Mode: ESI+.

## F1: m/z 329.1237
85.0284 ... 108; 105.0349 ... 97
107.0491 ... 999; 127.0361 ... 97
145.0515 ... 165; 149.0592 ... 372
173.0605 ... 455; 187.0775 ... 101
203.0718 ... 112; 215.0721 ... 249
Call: Neutral losses: C6H12O6 to 149.0592. Low-mass fragments fit 107.0491 C7H7O+, 85.0284 C4H5O2+. Formula: undetermined. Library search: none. Observed at 1.6 min.

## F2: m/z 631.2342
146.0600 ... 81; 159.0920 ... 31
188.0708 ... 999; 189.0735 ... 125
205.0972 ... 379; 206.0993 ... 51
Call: Formula: undetermined. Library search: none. Observed at 0.9 min.

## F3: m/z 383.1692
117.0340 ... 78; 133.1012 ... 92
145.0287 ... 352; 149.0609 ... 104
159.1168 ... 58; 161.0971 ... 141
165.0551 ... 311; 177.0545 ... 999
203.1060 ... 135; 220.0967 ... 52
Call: Neutral losses: C6H12O6 to 203.1060. Low-mass fragments fit 159.1168 C12H15+, 133.1012 C10H13+. Formula: undetermined. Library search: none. Observed at 1.3 min.

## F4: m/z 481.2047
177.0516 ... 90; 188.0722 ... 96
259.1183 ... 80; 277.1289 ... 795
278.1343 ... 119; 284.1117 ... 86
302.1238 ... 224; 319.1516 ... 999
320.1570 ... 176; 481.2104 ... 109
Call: Neutral losses: C6H10O5 to 319.1516. Formula: undetermined. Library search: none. Observed at 1.1 min.

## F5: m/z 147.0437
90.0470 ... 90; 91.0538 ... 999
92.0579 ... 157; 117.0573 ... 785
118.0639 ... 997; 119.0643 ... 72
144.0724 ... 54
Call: The ion is C9H7O2+. Much of the strong signal is not assigned to this ion. Observed at 0.9 min.

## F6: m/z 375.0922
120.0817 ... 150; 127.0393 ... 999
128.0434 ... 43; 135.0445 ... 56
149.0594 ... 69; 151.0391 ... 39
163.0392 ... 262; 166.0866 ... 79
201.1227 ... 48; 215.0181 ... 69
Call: Low-mass fragments fit 166.0866 C9H12NO2+, 127.0393 C6H7O3+. Formula: undetermined. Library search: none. Observed at 0.6 min.

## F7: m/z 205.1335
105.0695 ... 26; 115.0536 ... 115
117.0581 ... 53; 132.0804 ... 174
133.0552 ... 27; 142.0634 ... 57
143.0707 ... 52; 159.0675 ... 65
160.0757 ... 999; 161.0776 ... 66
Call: [M+H]+ of C12H16N2O; a weak lead is Bufotenine, CN(C)CCc1c[nH]c2ccc(O)cc12 or something close to it. Class: Indoles and derivatives. (p = 0.64). Observed at 0.5 min.
Assigned peaks: m/z 160.0757 C10H10NO+; m/z 132.0804 C9H10N+; m/z 115.0536 C9H7+
Chance of each structure for C12H16N2O [M+H]+: Psilocin, CN(C)CCc1c[nH]c2cccc(O)c12 (0.18); Bufotenine, CN(C)CCc1c[nH]c2ccc(O)cc12 (0.08); none of these (0.74)

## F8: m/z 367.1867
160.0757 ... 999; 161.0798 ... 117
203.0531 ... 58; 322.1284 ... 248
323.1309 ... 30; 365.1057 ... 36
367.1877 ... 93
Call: [M+H]+ of C18H26N2O6; a weak lead is CN(C)CCc1c[nH]c2ccc(OC3OC(CO)C(O)C(O)C3O)cc12 or something close to it. (p = 0.54). Observed at 0.4 min.
Assigned peaks: m/z 367.1877 precursor; m/z 322.1284 C16H20NO6+; m/z 160.0757 C10H10NO+
Chance of each structure for C18H26N2O6 [M+H]+: CN(C)CCc1c[nH]c2ccc(OC3OC(CO)C(O)C(O)C3O)cc12 (0.54); CN(C)CCc1c[nH]c2cc(OC3OC(CO)C(O)C(O)C3O)ccc12 (0.18); none of these (0.28)

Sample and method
Source given for the study: food metagenome
Mass spectrometer: maXis
Material: food
Extract: ethanol-water
Method: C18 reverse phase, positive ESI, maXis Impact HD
Title: GFOP - Food - Plate1-26;28
Accession: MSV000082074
